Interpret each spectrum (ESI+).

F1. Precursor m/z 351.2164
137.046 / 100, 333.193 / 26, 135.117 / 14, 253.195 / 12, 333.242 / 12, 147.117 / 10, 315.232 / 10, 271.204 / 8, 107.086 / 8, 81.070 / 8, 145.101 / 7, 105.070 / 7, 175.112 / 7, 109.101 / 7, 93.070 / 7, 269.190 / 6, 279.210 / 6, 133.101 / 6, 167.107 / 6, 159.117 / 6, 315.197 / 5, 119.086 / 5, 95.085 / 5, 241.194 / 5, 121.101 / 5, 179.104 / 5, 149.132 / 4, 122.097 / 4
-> Small ions: 159.117 C12H15+, 147.117 C11H15+, 145.101 C11H13+, 137.046 C5H5N4O+, 119.086 C9H11+, 109.101 C8H13+, 107.086 C8H11+, 105.070 C8H9+, 95.085 C7H11+, 93.070 C7H9+, 81.070 C6H9+. tR 3.4 min.

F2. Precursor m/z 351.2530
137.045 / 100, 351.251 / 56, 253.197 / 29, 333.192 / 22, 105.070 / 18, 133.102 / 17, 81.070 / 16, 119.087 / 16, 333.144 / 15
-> Best ion formula, uncertain: C21H35O4+. tR 3.5 min.

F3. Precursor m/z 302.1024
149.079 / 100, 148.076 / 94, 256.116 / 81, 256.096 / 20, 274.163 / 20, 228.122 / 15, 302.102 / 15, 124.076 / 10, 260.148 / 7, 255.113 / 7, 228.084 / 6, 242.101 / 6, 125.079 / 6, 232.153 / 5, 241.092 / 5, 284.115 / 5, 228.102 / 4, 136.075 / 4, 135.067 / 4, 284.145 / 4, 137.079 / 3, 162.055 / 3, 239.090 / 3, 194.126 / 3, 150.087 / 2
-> Best ion formula, uncertain: C16H16NO5+. This scan alone may not settle the call. Some main peaks are unassigned, so the spectrum may be mixed. tR 3.5 min.

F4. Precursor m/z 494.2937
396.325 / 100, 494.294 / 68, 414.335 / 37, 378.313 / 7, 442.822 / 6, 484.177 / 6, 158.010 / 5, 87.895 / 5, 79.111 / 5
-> Ion C27H44NO5S+, likely [M+H]+ of C27H43NO5S; structure open. Likely class: Steroids and steroid derivatives. tR 3.5 min.
Ranked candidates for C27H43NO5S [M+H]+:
CC1CCC2(NC1)OC1CC3C4CC=C5CC(OS(=O)(=O)O)CCC5(C)C4CCC3(C)C1C2C (in silico): 0.14
something else: 0.86
Assigned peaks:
396.325: C27H42NO+ loss of H2O4S
494.294: C27H44NO5S+ precursor

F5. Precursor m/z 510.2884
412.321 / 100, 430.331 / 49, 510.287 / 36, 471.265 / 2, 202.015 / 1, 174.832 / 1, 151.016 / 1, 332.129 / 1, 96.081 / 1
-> Best ion formula, uncertain: C27H44NO6S+. Likely class: Steroids and steroid derivatives. tR 3.6 min.
Assigned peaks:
412.321: C27H42NO2+ loss of H2O4S
430.331: C27H44NO3+ loss of SO3
510.287: C27H44NO6S+ precursor

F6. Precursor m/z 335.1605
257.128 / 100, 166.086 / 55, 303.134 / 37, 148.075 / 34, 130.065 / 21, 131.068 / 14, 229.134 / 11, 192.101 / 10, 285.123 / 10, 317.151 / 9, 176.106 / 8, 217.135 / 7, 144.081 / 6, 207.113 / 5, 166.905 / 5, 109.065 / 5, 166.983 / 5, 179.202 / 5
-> Ion C17H23N2O5+, likely [M+H]+ of C17H22N2O5; structure open. This scan alone may not settle the call. tR 3.6 min.
Assigned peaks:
109.065: C7H9O+
130.065: C9H8N+
144.081: C10H10N+
148.075: C9H10NO+
166.086: C9H12NO2+
176.106: C11H14NO+
192.101: C11H14NO2+
207.113: C11H15N2O2+
229.134: C14H17N2O+
257.128: C15H17N2O2+ loss of C2H6O3
285.123: C16H17N2O3+ loss of CH6O2
303.134: C16H19N2O4+ loss of CH4O

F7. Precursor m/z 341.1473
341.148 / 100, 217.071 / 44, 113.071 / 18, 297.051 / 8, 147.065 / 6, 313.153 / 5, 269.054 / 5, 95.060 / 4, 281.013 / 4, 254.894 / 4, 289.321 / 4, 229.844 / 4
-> Ion C17H22N2NaO4+, likely [M+Na]+ of C17H22N2O4; structure open. tR 3.6 min.
Assigned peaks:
95.060: C5H7N2+
113.071: C5H9N2O+
147.065: C6H11O4+
217.071: C10H12NNaO3+•
269.054: C12H10N2NaO4+ loss of C5H12
313.153: C16H22N2NaO3+ loss of CO
341.148: C17H22N2NaO4+ precursor

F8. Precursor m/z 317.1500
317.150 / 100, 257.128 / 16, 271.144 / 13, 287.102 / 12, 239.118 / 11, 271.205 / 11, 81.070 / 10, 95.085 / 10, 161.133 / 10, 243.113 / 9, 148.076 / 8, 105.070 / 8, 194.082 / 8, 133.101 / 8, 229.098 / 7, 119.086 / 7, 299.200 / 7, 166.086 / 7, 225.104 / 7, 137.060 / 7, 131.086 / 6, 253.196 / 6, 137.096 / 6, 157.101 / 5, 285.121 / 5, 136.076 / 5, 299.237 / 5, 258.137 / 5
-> Best ion formula, uncertain: C17H21N2O4+. This scan alone may not settle the call. tR 3.6 min.
Assigned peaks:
81.070: C6H9+
95.085: C7H11+
105.070: C8H9+
119.086: C9H11+
136.076: C8H10NO+
137.060: C8H9O2+
137.096: C9H13O+
148.076: C9H10NO+
157.101: C12H13+
161.133: C12H17+
166.086: C9H12NO2+
194.082: C10H12NO3+
239.118: C15H15N2O+ loss of C2H6O3
243.113: C14H15N2O2+ loss of C3H6O2
257.128: C15H17N2O2+ loss of C2H4O2
258.137: C15H18N2O2+•
271.144: C16H19N2O2+ loss of CH2O2
287.102: C15H15N2O4+ loss of C2H6
317.150: C17H21N2O4+ precursor

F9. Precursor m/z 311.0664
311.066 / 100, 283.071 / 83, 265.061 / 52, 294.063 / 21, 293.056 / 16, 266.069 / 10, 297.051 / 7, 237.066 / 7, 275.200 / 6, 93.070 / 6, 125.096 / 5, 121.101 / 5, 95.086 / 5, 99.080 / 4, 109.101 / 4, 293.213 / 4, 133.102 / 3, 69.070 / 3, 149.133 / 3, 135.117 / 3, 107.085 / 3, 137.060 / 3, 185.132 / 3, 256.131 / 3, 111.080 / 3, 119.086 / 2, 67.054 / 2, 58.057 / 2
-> Ion C16H11N2O5+, likely [M+H]+ of C16H10N2O5; structure open. tR 3.6 min.
Assigned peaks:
237.066: C14H9N2O2+ loss of C2H2O3
265.061: C15H9N2O3+ loss of CH2O2
266.069: C15H10N2O3+•
283.071: C15H11N2O4+ loss of CO
293.056: C16H9N2O4+ loss of H2O
294.063: C16H10N2O4+•
297.051: C15H9N2O5+ loss of CH2
311.066: C16H11N2O5+ precursor

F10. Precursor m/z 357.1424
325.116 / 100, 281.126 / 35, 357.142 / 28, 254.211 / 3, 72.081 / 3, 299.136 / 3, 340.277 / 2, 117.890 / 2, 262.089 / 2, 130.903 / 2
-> Ion C17H22N2NaO5+, likely [M+Na]+ of C17H22N2O5; structure open. Likely class: Carboxylic acids and derivatives. tR 3.6 min.
Assigned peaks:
281.126: C15H18N2NaO2+ loss of C2H4O3
325.116: C16H18N2NaO4+ loss of CH4O
357.142: C17H22N2NaO5+ precursor

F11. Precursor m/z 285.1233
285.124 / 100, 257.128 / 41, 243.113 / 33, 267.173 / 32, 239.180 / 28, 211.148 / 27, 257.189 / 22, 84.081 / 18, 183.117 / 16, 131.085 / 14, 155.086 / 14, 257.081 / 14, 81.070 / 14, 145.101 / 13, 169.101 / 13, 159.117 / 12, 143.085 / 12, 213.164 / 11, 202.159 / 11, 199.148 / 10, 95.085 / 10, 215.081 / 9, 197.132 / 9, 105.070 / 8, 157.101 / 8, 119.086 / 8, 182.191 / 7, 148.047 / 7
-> Composition C16H17N2O3+; not identified further. This scan alone may not settle the call. tR 3.6 min.
Assigned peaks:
81.070: C6H9+
84.081: C5H10N+
95.085: C7H11+
105.070: C8H9+
119.086: C9H11+
131.085: C10H11+
143.085: C11H11+
145.101: C11H13+
155.086: C12H11+
157.101: C12H13+
159.117: C12H15+
169.101: C13H13+
183.117: C14H15+
197.132: C15H17+ loss of CN2O3
215.081: C12H11N2O2+ loss of C4H6O
243.113: C14H15N2O2+ loss of C2H2O
257.128: C15H17N2O2+ loss of CO
285.124: C16H17N2O3+ precursor

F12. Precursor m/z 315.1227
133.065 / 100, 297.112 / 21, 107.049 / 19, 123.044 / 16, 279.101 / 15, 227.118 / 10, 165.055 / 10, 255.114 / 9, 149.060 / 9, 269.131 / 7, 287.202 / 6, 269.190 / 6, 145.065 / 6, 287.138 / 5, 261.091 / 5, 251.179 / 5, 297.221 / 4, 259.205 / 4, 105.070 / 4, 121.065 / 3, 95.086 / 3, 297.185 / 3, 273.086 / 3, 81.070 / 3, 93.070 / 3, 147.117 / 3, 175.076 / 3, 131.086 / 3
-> [M+H]+ of C18H18O5; a weak lead is 6-Hydroxyenterolactone, O=C1OCC(Cc2cccc(O)c2)C1Cc1cc(O)ccc1O or something close to it. tR 3.7 min.
Ranked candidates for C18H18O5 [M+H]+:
5-Hydroxyenterolactone, O=C1OCC(Cc2cccc(O)c2)C1Cc1cc(O)cc(O)c1: 0.26
4'-Hydroxyenterolactone, O=C1OCC(Cc2ccc(O)c(O)c2)C1Cc1cccc(O)c1: 0.10
4-Hydroxyenterolactone, O=C1OCC(Cc2cccc(O)c2)C1Cc1ccc(O)c(O)c1: 0.08
6'-Hydroxyenterolactone, O=C1OCC(Cc2cc(O)ccc2O)C1Cc1cccc(O)c1: 0.04
6-Hydroxyenterolactone, O=C1OCC(Cc2cccc(O)c2)C1Cc1cc(O)ccc1O: 0.04
something else: 0.48
Assigned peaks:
105.070: C8H9+
107.049: C7H7O+
123.044: C7H7O2+
133.065: C9H9O+
145.065: C10H9O+
149.060: C9H9O2+
165.055: C9H9O3+
261.091: C18H13O2+ loss of 3 H2O
279.101: C18H15O3+ loss of 2 H2O
297.112: C18H17O4+ loss of H2O

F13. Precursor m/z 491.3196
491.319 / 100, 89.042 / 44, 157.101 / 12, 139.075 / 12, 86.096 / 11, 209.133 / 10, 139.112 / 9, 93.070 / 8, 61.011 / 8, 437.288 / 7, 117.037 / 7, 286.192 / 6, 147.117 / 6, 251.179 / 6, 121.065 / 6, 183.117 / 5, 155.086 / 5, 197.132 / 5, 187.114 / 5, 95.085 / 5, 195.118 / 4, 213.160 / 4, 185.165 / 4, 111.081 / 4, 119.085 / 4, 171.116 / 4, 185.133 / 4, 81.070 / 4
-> Precursor loses 3 H2O to 437.288. Small ions: 171.116 C13H15+, 157.101 C12H13+, 155.086 C12H11+, 147.117 C11H15+, 139.112 C9H15O+, 139.075 C8H11O2+, 121.065 C8H9O+, 119.085 C9H11+, 111.081 C7H11O+, 95.085 C7H11+, 93.070 C7H9+, 86.096 C5H12N+, 81.070 C6H9+. tR 3.7 min.

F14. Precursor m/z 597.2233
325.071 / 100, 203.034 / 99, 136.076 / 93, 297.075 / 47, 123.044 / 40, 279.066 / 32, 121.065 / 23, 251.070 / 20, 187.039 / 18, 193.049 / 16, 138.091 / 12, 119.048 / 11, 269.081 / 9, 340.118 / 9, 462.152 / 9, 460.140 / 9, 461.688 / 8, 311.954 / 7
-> Ion C34H33N2O8+, likely [M+H]+ of C34H32N2O8; structure open. tR 3.7 min.
Ranked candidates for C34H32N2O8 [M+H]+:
O=C(C=Cc1cc(O)c2c(c1)C(C(=O)NCCc1ccc(O)cc1)C(c1ccc(O)c(O)c1)O2)NCCc1ccc(O)cc1: 0.06
Cannabisin B, O=C(NCCc1ccc(O)cc1)C1=Cc2cc(O)c(O)cc2C(c2ccc(O)c(O)c2)C1C(=O)NCCc1ccc(O)cc1: 0.06
O=C(C=C1c2cc(O)c(O)cc2C(c2ccc(O)c(O)c2)C1C(=O)NCCc1ccc(O)cc1)NCCc1ccc(O)cc1: 0.04
something else: 0.84
Assigned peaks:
119.048: C8H7O+
121.065: C8H9O+
123.044: C7H7O2+
136.076: C8H10NO+
138.091: C8H12NO+
187.039: C11H7O3+
193.049: C10H9O4+
203.034: C11H7O4+
251.070: C16H11O3+
269.081: C16H13O4+
279.066: C17H11O4+
297.075: C17H13O5+
325.071: C18H13O6+
340.118: C19H18NO5+

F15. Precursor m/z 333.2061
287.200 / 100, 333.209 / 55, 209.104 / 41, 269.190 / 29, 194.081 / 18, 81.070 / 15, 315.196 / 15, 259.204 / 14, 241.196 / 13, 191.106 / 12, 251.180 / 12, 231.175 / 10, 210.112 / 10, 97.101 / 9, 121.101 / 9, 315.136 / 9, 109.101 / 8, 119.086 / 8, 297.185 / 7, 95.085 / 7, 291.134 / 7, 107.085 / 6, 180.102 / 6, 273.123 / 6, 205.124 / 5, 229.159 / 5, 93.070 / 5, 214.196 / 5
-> Precursor loses H2O to 315.196, CH2O2 to 287.200, CH2O2 + H2O to 269.190. Small ions: 109.101 C8H13+, 107.085 C8H11+, 97.101 C7H13+, 95.085 C7H11+, 93.070 C7H9+, 81.070 C6H9+. tR 3.7 min.

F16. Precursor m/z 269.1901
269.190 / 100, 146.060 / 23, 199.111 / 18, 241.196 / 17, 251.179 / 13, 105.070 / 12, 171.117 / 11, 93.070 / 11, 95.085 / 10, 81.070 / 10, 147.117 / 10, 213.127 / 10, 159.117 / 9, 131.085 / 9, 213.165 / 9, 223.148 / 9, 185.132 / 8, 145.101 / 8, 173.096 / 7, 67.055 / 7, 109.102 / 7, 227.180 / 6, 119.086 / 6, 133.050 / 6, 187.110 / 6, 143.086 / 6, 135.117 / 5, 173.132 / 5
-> Best ion formula, uncertain: C19H25O+. tR 3.7 min.
Assigned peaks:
67.055: C5H7+
81.070: C6H9+
93.070: C7H9+
95.085: C7H11+
105.070: C8H9+
109.102: C8H13+
119.086: C9H11+
131.085: C10H11+
145.101: C11H13+
147.117: C11H15+
159.117: C12H15+
171.117: C13H15+ loss of C6H10O
173.096: C12H13O+ loss of C7H12
173.132: C13H17+ loss of C6H8O
185.132: C14H17+ loss of C5H8O
199.111: C14H15O+ loss of C5H10
213.127: C15H17O+ loss of C4H8
223.148: C17H19+ loss of C2H6O
227.180: C17H23+ loss of C2H2O
241.196: C18H25+ loss of CO
251.179: C19H23+ loss of H2O
269.190: C19H25O+ precursor

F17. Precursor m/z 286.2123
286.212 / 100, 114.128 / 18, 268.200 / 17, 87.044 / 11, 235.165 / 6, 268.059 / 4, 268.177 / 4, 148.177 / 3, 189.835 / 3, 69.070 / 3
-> [M+H]+ of C14H27N3O3; best candidate, uncertain: CCCN(CCC)CC(O)CN1C(=O)NC(C)(C)C1=O. tR 3.7 min.

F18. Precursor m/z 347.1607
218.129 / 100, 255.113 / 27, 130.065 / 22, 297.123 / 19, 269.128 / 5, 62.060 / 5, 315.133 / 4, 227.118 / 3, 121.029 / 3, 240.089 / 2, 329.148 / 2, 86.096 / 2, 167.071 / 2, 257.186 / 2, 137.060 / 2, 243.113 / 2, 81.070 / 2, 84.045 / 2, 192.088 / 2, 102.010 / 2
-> Best ion formula, uncertain: C18H23N2O5+. This scan alone may not settle the call. tR 3.7 min.

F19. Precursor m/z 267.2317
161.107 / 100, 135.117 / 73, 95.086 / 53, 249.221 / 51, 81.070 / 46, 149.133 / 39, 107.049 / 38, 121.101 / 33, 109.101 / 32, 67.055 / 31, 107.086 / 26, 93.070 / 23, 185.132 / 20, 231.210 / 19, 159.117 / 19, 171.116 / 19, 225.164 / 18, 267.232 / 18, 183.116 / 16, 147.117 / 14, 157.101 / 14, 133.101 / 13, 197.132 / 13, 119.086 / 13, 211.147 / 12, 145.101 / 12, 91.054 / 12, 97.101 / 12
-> Composition C17H31O2+; not identified further. tR 3.8 min.
Assigned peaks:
67.055: C5H7+
81.070: C6H9+
91.054: C7H7+
93.070: C7H9+
95.086: C7H11+
97.101: C7H13+
107.049: C7H7O+
107.086: C8H11+
109.101: C8H13+
119.086: C9H11+
145.101: C11H13+
149.133: C11H17+
231.210: C17H27+ loss of 2 H2O
249.221: C17H29O+ loss of H2O
267.232: C17H31O2+ precursor

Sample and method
Source given for the study: environmental samples
Acquired on: Q Exactive
Preparation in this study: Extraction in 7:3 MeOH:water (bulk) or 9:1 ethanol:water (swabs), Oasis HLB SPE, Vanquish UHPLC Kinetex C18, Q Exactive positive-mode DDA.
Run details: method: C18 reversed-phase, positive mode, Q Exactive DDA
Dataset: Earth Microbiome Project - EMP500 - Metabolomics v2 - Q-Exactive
Keywords: Earth Microbiome Project, Sequencing, Soil, Sediment, Animal, Water
